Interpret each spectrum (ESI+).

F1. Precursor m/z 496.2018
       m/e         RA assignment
   133.047       0.10
   153.051       0.11
   162.029       0.10
   181.047       0.13
   185.081       1.00 C9H13O4+
   186.085       0.14
   256.123       0.11
   267.135       0.16 C18H19O2+
   269.124       0.11 C10H21O8+
   281.100       0.12
   298.136       0.14
   299.122       0.12
   299.148       0.13 C15H23O6+ (loss of C5H11NO7)
   317.128       0.15
   347.133       0.18 C15H23O9+ (loss of C5H11NO4)
   348.144       0.16 C18H22NO6+ (loss of C2H12O7)
   367.113       0.11
   383.657       0.10
Assignment: [M+NH4]+ of C20H30O13; a weak lead is Kelampayoside A, COc1cc(OC2OC(COC3OCC(O)(CO)C3O)C(O)C(O)C2O)cc(OC)c1OC or something close to it. This scan alone may not settle the call. Retention 2.2 min.

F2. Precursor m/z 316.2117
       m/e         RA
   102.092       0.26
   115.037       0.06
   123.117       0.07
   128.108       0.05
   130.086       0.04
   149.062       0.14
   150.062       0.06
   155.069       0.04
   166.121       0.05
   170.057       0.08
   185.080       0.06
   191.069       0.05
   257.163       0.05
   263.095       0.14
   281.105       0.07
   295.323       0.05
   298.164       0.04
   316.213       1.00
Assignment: The ion is C16H30NO5+. This scan alone may not settle the call. Retention 2.2 min.

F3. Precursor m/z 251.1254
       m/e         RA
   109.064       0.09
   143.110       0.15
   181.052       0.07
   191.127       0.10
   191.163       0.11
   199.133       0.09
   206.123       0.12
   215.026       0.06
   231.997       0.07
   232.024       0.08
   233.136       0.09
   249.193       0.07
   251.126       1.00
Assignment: Tentative composition C12H20NaO4+. This scan alone may not settle the call. Retention 2.2 min.

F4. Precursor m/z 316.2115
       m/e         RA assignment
   102.091       0.31 C5H12NO+
   103.099       0.02
   115.038       0.02  C5H7O3+
   123.117       0.05 C9H15+ (loss of C7H15NO5)
   124.122       0.03
   129.113       0.02
   149.061       0.08 C9H9O2+ (loss of C7H21NO3)
   159.108       0.02
   187.108       0.04
   197.080       0.06
   207.062       0.02
   227.100       0.03
   247.132       0.02
   250.115       0.02
   255.129       0.02
   263.093       0.04
   281.105       0.04
   316.212       1.00 C16H30NO5+ (precursor)
Assignment: Likely formula C16H29NO5 ([M+H]+, ion C16H30NO5+). This scan alone may not settle the call. Retention 2.2 min.
Structure candidates for C16H29NO5 [M+H]+, most likely first: COC(=O)CCC(=O)OCCN1C(C)(C)CC(O)CC1(C)C 9%; CC1(C)CC(OC(=O)CCCC(=O)O)CC(C)(C)N1CCO (in silico) 3%; not listed 88%

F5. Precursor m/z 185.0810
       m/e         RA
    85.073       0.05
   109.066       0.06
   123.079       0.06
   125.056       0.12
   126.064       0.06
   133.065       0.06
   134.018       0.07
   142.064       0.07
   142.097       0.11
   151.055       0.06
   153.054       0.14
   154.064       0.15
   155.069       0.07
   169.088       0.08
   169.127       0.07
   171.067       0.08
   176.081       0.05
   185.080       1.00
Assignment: The ion is C9H13O4+. May be an in-source fragment. Retention 2.3 min.

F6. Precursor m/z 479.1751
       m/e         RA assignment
   115.038       0.15  C5H7O3+
   133.049       0.18  C5H9O4+
   153.058       0.26
   167.070       0.17 C9H11O3+
   179.037       0.21
   185.081       1.00 C9H13O4+
   194.056       0.26
   197.082       0.43 C10H13O4+
   209.081       0.90 C11H13O4+
   224.100       0.17
   227.092       0.76 C11H15O5+
   228.096       0.18
   251.088       0.33
   251.125       0.48 C14H19O4+
   281.102       0.53 C14H17O6+ (loss of C6H14O7)
   282.105       0.19
   311.111       0.23 C15H19O7+ (loss of C5H12O6)
   317.129       0.28
Assignment: [M+H]+ of C20H30O13; probably Kelampayoside A, COc1cc(OC2OC(COC3OCC(O)(CO)C3O)C(O)C(O)C2O)cc(OC)c1OC or a near isomer. Retention 2.3 min.
Structure candidates for C20H30O13 [M+H]+, most likely first: Kelampayoside A, COc1cc(OC2OC(COC3OCC(O)(CO)C3O)C(O)C(O)C2O)cc(OC)c1OC 23%; COc1cc(OC2OC(COC3OCC(O)C(O)C3O)C(O)C(O)C2O)cc(OC)c1OC 3%; not listed 74%

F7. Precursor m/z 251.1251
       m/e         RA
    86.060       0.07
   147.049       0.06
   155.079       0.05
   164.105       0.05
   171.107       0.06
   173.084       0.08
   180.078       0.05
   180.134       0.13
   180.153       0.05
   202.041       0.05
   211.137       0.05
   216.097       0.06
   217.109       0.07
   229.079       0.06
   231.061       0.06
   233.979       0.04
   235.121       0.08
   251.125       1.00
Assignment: Tentative composition C12H20NaO4+. This scan alone may not settle the call. Retention 2.3 min.

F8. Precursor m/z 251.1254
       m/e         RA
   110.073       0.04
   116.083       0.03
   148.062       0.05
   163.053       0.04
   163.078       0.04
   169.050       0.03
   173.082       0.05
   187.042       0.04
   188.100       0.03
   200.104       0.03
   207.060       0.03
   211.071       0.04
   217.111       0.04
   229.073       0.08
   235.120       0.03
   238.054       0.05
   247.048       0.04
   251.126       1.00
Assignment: Tentative composition C12H20NaO4+. This scan alone may not settle the call. Retention 2.3 min.

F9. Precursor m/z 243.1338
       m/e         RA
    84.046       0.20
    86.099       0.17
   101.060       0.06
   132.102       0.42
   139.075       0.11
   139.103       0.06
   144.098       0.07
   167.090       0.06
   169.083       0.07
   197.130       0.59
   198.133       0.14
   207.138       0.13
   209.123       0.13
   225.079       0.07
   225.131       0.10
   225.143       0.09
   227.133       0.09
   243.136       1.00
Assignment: Likely formula C11H18N2O4 ([M+H]+, ion C11H19N2O4+). Retention 2.4 min.

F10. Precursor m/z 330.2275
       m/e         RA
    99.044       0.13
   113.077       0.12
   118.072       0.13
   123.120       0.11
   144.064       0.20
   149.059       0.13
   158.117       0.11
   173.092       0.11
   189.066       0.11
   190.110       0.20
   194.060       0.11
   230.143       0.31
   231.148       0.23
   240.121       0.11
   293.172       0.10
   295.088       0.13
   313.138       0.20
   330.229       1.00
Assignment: Tentative composition C17H32NO5+. This scan alone may not settle the call. Retention 2.4 min.

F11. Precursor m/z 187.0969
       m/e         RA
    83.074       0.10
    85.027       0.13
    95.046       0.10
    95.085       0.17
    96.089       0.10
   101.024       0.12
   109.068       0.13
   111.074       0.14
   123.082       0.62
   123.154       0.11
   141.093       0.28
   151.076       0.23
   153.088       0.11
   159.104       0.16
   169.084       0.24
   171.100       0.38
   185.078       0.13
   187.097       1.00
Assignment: Likely formula C9H14O4 ([M+H]+, ion C9H15O4+). Retention 2.4 min.

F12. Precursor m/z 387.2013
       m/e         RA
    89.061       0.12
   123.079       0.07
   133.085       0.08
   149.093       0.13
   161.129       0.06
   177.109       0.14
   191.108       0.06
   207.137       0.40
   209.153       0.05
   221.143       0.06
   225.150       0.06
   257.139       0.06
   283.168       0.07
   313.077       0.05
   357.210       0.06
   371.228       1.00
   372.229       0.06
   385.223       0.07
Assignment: The ion is C19H31O8+. This scan alone may not settle the call. Much of the strong signal is not assigned to this ion. Retention 2.5 min.

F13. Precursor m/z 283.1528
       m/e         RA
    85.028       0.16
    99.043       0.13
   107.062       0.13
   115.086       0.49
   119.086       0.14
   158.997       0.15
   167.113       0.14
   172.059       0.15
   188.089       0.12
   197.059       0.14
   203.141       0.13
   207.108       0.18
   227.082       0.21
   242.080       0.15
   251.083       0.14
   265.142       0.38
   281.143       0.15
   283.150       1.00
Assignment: Mass differences fit H2O to 265.142. By mass alone: 115.086 C5H11N2O+. Formula: undetermined. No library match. Retention 2.5 min.

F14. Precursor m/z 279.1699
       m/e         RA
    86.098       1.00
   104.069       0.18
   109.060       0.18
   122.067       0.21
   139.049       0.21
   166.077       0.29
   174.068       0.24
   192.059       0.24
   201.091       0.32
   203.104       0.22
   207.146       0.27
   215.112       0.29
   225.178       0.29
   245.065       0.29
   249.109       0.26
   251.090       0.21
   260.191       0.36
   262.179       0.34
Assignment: Tentative composition C15H23N2O3+. This scan alone may not settle the call. Retention 2.5 min.

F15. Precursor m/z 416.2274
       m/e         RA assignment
   102.094       0.06
   115.038       0.03  C5H7O3+
   123.119       0.07
   133.087       0.04 C6H13O3+
   159.065       0.07 C7H11O4+
   176.094       0.04
   177.114       0.08 C8H17O4+
   202.109       0.16 C9H16NO4+
   216.122       0.23 C10H18NO4+
   217.129       0.04
   242.138       0.06 C12H20NO4+ (loss of C8H14O4)
   371.220       0.03
   376.174       0.02
   378.965       0.03
   394.124       0.03
   414.168       0.03
   414.236       0.03
   416.229       1.00 C20H34NO8+ (precursor)
Assignment: Likely formula C20H33NO8 ([M+H]+, ion C20H34NO8+). This scan alone may not settle the call. Retention 2.6 min.
Structure candidates for C20H33NO8 [M+H]+, most likely first: COC(=O)CCC(=O)OCCN1C(C)(C)CC(OC(=O)CCC(=O)O)CC1(C)C (in silico) 16%; not listed 84%

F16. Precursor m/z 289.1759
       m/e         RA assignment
   113.063       0.17
   114.064       0.14
   123.121       0.15
   128.073       0.17
   129.064       0.36
   130.051       0.68 C5H8NO3+ (loss of C8H17NO2)
   142.123       0.24 C8H16NO+ (loss of C5H9NO4)
   147.077       0.49 C5H11N2O3+ (loss of C8H14O2)
   167.111       0.15
   174.077       0.71 C7H12NO4+ (loss of C6H13NO)
   197.132       0.15
   243.145       0.17
   246.171       0.23 C12H24NO4+ (loss of HNCO)
   254.173       0.15
   262.177       0.17
   270.165       0.14
   271.166       1.00 C13H23N2O4+ (loss of H2O)
   289.178       0.66 C13H25N2O5+ (precursor)
Assignment: Tentative composition C13H25N2O5+. Retention 2.6 min.
Structure candidates for C13H24N2O5 [M+H]+, most likely first: CCCCC(C)(O)CC(=O)NC(CCC(N)=O)C(=O)O 8%; 5-amino-2-(3-hydroxyoctanoylamino)-5-oxopentanoic acid, CCCCCC(O)CC(=O)NC(CCC(N)=O)C(=O)O (in silico) 5%; 8-[[(4S)-4-amino-4-carboxybutanoyl]amino]octanoic acid, NC(CCC(=O)NCCCCCCCC(=O)O)C(=O)O 4%; NC(=O)CCC(NC(=O)CCCCCCCO)C(=O)O (in silico) 3%; not listed 80%

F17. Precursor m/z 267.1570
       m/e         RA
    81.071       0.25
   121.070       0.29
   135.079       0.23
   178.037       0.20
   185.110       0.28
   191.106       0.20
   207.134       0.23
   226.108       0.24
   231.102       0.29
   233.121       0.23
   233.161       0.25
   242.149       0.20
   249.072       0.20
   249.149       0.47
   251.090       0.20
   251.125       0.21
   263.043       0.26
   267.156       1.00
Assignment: Mass differences fit C2H4O2 to 207.134. By mass alone: 81.071 C6H9+. Formula: undetermined. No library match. Retention 2.6 min.

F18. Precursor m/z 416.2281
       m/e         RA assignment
    89.060       0.10  C4H9O2+
   123.117       0.09   C9H15+
   166.090       0.12
   177.114       0.14 C8H17O4+
   185.121       0.09
   202.109       0.46 C9H16NO4+
   209.137       0.10 C9H21O5+
   215.141       0.09 C15H19O+
   216.128       0.12
   223.154       0.10 C10H23O5+ (loss of C10H11NO3)
   227.094       0.09
   240.053       0.10
   250.077       0.13
   268.107       0.09
   272.142       0.10
   356.877       0.09
   400.224       0.09
   416.228       1.00 C20H34NO8+ (precursor)
Assignment: Likely formula C20H33NO8 ([M+H]+, ion C20H34NO8+). This scan alone may not settle the call. Retention 2.6 min.
Structure candidates for C20H33NO8 [M+H]+, most likely first: COC(=O)CCC(=O)OCCN1C(C)(C)CC(OC(=O)CCC(=O)O)CC1(C)C (in silico) 16%; not listed 84%

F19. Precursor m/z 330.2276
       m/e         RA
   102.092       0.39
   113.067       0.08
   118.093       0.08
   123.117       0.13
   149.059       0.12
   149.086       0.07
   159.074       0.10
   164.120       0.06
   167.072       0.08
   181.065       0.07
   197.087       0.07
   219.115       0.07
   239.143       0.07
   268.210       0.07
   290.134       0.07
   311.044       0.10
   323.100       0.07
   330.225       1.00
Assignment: The ion is C17H32NO5+. This scan alone may not settle the call. Retention 2.6 min.

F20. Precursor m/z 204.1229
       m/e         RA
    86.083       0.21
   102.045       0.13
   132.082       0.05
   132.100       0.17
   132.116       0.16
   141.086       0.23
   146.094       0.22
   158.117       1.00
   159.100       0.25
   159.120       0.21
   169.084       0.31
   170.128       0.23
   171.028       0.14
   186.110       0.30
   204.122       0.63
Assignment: Tentative composition C9H18NO4+. Retention 2.6 min.

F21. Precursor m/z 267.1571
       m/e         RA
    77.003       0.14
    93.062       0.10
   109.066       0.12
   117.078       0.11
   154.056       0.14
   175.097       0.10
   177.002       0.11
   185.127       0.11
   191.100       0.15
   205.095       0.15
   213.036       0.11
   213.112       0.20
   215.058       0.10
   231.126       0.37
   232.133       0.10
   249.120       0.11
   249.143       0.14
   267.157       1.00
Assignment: Tentative composition C15H23O4+. This scan alone may not settle the call. Retention 2.6 min.

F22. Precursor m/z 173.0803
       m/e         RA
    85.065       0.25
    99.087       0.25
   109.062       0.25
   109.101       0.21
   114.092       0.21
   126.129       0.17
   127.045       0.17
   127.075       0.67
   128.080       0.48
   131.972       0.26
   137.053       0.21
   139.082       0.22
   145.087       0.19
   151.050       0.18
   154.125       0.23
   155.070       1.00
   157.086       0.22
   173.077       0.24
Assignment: Likely formula C8H12O4 ([M+H]+, ion C8H13O4+). Retention 2.6 min.

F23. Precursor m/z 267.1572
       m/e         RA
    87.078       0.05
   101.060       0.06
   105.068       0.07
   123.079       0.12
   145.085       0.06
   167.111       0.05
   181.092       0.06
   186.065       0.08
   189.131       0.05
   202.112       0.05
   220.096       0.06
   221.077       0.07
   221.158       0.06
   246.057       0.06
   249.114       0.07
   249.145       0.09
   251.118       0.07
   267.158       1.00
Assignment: Tentative composition C15H23O4+. This scan alone may not settle the call. Retention 2.7 min.

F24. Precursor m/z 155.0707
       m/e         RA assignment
   109.066       0.47 C7H9O+ (loss of CH2O2)
   111.042       0.15 C6H7O2+ (loss of C2H4O)
   113.064       0.20
   127.074       0.09 C7H11O2+ (loss of CO)
   127.090       0.15
   138.064       0.15
   155.070       1.00 C8H11O3+ (precursor)
Assignment: Likely formula C8H10O3 ([M+H]+, ion C8H11O3+). Retention 2.7 min.
Structure candidates for C8H10O3 [M+H]+, most likely first: Nemanifuranone A, CC=CC1=C(C)C(=O)C(O)O1 14%; 5-acetyl-2,2-dimethylfuran-3-one, CC(=O)C1=CC(=O)C(C)(C)O1 3%; 2-[(3R,4Z)-4-ethylidene-5-oxooxolan-3-yl]acetaldehyde, CC=C1C(=O)OCC1CC=O 3%; not listed 80%

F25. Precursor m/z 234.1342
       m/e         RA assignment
    99.054       0.05
   112.046       0.04
   115.040       0.05 C5H7O3+ (loss of C5H13NO2)
   127.074       0.04
   129.058       0.04
   155.069       0.25 C8H11O3+ (loss of C2H9NO2)
   156.070       0.03
   167.108       0.04
   173.082       0.25 C8H13O4+ (loss of C2H7NO)
   175.092       0.04
   181.077       0.03
   190.050       0.03
   191.004       0.04
   199.136       0.04
   217.108       1.00 C10H17O5+ (loss of NH3)
   218.054       0.05
   218.109       0.08
   219.105       0.04
Assignment: [M+NH4]+ of C10H16O5, probably Lactone G (AA-DEG), O=C1CCCCC(=O)OCCOCCO1. Retention 2.8 min.
Structure candidates for C10H16O5 [M+NH4]+, most likely first: Lactone G (AA-DEG), O=C1CCCCC(=O)OCCOCCO1 86%; not listed 14%

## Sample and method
Species: Homo sapiens
Mass spectrometer: maXis
Time: Week 10
Material: skin swab, armpit
Clinical group: healthy
Method: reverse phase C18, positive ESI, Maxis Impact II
Title: Lululemon clothes study
Tags: clothes, beauty
MassIVE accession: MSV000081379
